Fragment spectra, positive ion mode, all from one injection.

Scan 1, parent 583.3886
MZ:580.384 height:13
MZ:438.321 height:19
MZ:437.324 height:100 assignment:C24H46NaO5+
MZ:413.254 height:25
MZ:385.219 height:37
MZ:300.090 height:16
MZ:298.227 height:15
MZ:296.198 height:21
MZ:286.182 height:36
MZ:239.161 height:22
Likely formula C30H56O9 ([M+Na]+, ion C30H56NaO9+). This scan alone may not settle the call. Estimated probability 0.82. RT = 6.3 min.
Possible structures for C30H56O9 [M+Na]+ (probability): CCCCCCCCCC(CC(=O)O)OC(=O)CC(CCCCCCCCC)OC1OC(C)C(O)C(O)C1O, p=40%; something else, p=60%

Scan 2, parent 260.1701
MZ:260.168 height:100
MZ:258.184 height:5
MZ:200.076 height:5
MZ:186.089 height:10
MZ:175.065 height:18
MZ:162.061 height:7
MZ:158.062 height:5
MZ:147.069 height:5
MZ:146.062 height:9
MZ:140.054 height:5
Likely calcium adduct ion: CaC15H26N+. This scan alone may not settle the call. Estimated probability 0.70. RT = 6.4 min

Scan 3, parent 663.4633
MZ:663.458 height:11 assignment:precursor
MZ:608.399 height:18
MZ:607.394 height:46 assignment:C38H56O4P+
MZ:552.332 height:38
MZ:551.328 height:79 assignment:C34H48O4P+
MZ:496.269 height:45
MZ:495.266 height:100 assignment:C30H40O4P+
MZ:440.211 height:11
MZ:439.203 height:80 assignment:C26H32O4P+
MZ:383.141 height:23 assignment:C22H24O4P+
[M+H]+ of C42H63O4P, probably Tris(2,4-di-tert-butylphenyl)phosphate, CC(C)(C)c1ccc(OP(=O)(Oc2ccc(C(C)(C)C)cc2C(C)(C)C)Oc2ccc(C(C)(C)C)cc2C(C)(C)C)c(C(C)(C)C)c1. Likely class: Organic phosphoric acids and derivatives. Estimated probability 0.82. RT = 6.5 min.
Possible structures for C42H63O4P [M+H]+ (probability): Tris(2,4-di-tert-butylphenyl)phosphate, CC(C)(C)c1ccc(OP(=O)(Oc2ccc(C(C)(C)C)cc2C(C)(C)C)Oc2ccc(C(C)(C)C)cc2C(C)(C)C)c(C(C)(C)C)c1, p=82%; something else, p=18%

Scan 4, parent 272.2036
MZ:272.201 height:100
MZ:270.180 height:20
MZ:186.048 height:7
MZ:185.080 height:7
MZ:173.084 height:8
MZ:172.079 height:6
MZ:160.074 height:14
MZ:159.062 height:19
Best ion formula, uncertain: C18H26NO+. This scan alone may not settle the call. RT = 6.5 min

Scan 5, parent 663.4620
MZ:607.392 height:29 assignment:C38H56O4P+
MZ:552.339 height:15
MZ:551.332 height:60 assignment:C34H48O4P+
MZ:496.272 height:20
MZ:495.267 height:100 assignment:C30H40O4P+
MZ:440.213 height:14
MZ:439.204 height:50 assignment:C26H32O4P+
MZ:384.146 height:11
MZ:383.144 height:22 assignment:C22H24O4P+
MZ:327.083 height:9
[M+H]+ of C42H63O4P, probably Tris(2,4-di-tert-butylphenyl)phosphate, CC(C)(C)c1ccc(OP(=O)(Oc2ccc(C(C)(C)C)cc2C(C)(C)C)Oc2ccc(C(C)(C)C)cc2C(C)(C)C)c(C(C)(C)C)c1. Likely class: Organic phosphoric acids and derivatives. Estimated probability 0.81. RT = 6.9 min.
Possible structures for C42H63O4P [M+H]+ (probability): Tris(2,4-di-tert-butylphenyl)phosphate, CC(C)(C)c1ccc(OP(=O)(Oc2ccc(C(C)(C)C)cc2C(C)(C)C)Oc2ccc(C(C)(C)C)cc2C(C)(C)C)c(C(C)(C)C)c1, p=81%; something else, p=19%

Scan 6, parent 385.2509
MZ:385.249 height:39 assignment:precursor
MZ:275.116 height:5
MZ:274.123 height:8
MZ:273.122 height:100 assignment:C11H21N4S2+
MZ:231.098 height:5 assignment:C10H19N2S2+
MZ:160.995 height:57
MZ:159.089 height:3
MZ:118.974 height:4
MZ:102.013 height:9
MZ:77.014 height:3
Likely formula C19H36N4S2 ([M+H]+, ion C19H37N4S2+). Estimated probability 0.71. RT = 7.1 min.
Possible structures for C19H36N4S2 [M+H]+ (probability): 6-(dioctylamino)-1H-1,3,5-triazine-2,4-dithione, CCCCCCCCN(CCCCCCCC)c1nc(=S)[nH]c(=S)[nH]1, p=10%; 6-[bis(2-ethylhexyl)amino]-1H-1,3,5-triazine-2,4-dithione, CCCCC(CC)CN(CC(CC)CCCC)c1nc(=S)[nH]c(=S)[nH]1, p=6%; something else, p=84%

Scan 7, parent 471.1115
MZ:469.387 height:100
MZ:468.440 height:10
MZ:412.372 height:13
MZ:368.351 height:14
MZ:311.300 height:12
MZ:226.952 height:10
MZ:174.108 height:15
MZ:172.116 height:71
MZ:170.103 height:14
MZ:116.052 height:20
Best ion formula, uncertain: C26H16N4NaO4+. This ion alone may not settle the call. Much of the strong signal is not assigned to this ion. RT = 7.1 min

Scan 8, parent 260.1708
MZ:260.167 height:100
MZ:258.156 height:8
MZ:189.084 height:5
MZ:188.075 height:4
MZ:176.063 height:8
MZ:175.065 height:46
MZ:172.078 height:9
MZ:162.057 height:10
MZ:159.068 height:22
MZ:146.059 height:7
Likely calcium adduct ion: CaC15H26N+. Estimated probability 0.82. RT = 7.2 min

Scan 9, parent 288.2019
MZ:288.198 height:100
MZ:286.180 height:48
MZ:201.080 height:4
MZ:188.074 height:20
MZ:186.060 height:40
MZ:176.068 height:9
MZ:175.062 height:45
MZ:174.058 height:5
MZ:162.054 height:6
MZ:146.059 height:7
Likely calcium adduct ion: CaC17H30N+. Estimated probability 0.56. RT = 7.2 min

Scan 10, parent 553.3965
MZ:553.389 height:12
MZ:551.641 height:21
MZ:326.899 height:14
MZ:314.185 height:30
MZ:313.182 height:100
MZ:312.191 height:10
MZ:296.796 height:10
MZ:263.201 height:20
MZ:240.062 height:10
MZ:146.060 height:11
Best ion formula, uncertain: C30H58NaO5S+. This scan alone may not settle the call. Estimated probability 0.64. RT = 7.6 min.
Possible structures for C30H58O5S [M+Na]+ (probability): Didodecyl 3,3'-sulphinylbispropionate, CCCCCCCCCCCCOC(=O)CC[S+]([O-])CCC(=O)OCCCCCCCCCCCC, p=20%; something else, p=80%

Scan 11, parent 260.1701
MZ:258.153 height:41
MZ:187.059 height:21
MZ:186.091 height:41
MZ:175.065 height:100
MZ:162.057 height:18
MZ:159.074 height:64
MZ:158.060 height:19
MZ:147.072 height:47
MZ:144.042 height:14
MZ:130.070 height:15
Likely calcium adduct ion: CaC15H26N+. This scan alone may not settle the call. Estimated probability 0.69. RT = 8.4 min

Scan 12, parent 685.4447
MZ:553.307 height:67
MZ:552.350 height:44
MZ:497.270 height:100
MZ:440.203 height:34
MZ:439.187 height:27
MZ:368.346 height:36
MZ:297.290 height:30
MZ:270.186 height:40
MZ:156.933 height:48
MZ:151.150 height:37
Best ion formula, uncertain: C42H63NaO4P+. This ion alone may not settle the call. RT = 8.5 min

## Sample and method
Species: Pseudomonas aeruginosa
Instrument: microTOF LC
This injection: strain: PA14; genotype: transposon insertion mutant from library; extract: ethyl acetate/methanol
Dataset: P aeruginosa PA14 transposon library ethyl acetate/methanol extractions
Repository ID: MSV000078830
